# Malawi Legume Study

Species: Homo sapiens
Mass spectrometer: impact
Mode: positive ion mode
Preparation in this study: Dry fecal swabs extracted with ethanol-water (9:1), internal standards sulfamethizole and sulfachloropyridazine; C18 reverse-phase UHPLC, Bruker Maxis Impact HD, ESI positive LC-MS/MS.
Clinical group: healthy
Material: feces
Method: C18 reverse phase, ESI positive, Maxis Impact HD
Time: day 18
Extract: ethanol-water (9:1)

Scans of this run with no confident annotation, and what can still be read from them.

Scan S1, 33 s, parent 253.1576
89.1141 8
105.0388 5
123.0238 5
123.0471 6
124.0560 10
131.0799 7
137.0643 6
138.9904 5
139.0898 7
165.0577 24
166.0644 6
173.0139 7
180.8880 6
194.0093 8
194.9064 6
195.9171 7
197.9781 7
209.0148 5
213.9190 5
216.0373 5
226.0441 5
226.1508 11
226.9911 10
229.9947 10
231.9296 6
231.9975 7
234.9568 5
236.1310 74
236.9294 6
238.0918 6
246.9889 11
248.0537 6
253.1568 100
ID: Neutral losses: NH3 to 236.1310. Ranked ion formulas (unconfirmed): C10H25N2O3S+ (score 0.10, explains 29%). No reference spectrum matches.

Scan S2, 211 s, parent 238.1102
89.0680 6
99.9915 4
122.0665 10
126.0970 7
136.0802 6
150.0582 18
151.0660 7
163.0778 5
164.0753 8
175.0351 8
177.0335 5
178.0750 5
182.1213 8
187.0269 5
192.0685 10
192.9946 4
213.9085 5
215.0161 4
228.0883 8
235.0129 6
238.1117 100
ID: Neutral losses: C2H6O to 192.0685, C2H5NO2 to 163.0778. No confident formula. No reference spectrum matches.

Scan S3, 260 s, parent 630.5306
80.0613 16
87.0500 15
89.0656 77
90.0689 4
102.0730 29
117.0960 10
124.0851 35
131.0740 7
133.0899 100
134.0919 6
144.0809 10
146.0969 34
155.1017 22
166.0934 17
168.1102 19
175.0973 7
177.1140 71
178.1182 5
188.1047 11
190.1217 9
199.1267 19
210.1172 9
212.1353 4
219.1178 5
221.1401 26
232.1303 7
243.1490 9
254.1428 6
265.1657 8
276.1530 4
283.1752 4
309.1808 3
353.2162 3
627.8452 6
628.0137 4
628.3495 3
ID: Fragments with one fitting formula: 146.0969 C10H12N+, 144.0809 C10H10N+. No confident formula. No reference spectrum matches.

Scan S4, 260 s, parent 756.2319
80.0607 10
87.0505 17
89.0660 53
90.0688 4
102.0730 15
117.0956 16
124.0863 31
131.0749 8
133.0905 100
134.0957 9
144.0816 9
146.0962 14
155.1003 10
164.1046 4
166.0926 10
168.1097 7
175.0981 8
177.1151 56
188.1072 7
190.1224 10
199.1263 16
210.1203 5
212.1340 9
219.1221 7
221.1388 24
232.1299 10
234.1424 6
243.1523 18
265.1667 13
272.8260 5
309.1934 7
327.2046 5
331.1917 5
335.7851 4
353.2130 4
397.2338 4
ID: Fragments with one fitting formula: 146.0962 C10H12N+, 144.0816 C10H10N+. No confident formula. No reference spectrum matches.

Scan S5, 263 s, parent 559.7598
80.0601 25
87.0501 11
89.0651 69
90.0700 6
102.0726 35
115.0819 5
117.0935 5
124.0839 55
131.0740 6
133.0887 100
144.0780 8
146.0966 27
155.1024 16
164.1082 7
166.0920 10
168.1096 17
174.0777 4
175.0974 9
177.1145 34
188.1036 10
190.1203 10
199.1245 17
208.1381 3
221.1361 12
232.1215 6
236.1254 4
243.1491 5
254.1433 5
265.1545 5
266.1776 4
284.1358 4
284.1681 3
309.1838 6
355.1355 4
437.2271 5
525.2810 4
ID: Fragments with one fitting formula: 164.1082 C10H14NO+, 146.0966 C10H12N+. No confident formula. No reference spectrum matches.

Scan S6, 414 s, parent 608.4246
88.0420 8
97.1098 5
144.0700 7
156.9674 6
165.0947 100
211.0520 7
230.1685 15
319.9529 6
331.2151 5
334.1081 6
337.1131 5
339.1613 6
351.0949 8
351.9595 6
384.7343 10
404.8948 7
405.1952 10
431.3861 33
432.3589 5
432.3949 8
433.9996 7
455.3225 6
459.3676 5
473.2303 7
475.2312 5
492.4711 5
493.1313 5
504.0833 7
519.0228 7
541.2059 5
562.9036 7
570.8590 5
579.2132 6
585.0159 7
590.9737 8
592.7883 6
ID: Tentative composition C35H59O8+. The selected precursor is its M+1 isotope peak.

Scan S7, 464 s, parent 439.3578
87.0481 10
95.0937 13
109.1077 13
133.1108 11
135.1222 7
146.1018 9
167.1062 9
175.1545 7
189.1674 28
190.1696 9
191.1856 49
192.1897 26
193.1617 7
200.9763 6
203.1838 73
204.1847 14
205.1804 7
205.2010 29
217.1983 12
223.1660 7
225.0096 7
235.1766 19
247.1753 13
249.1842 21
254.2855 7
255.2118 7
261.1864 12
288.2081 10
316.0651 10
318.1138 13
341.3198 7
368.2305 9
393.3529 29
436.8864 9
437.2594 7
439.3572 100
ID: Ion formula C30H47O2+; adduct and structure open. Some main peaks are unassigned, so the spectrum may be mixed.
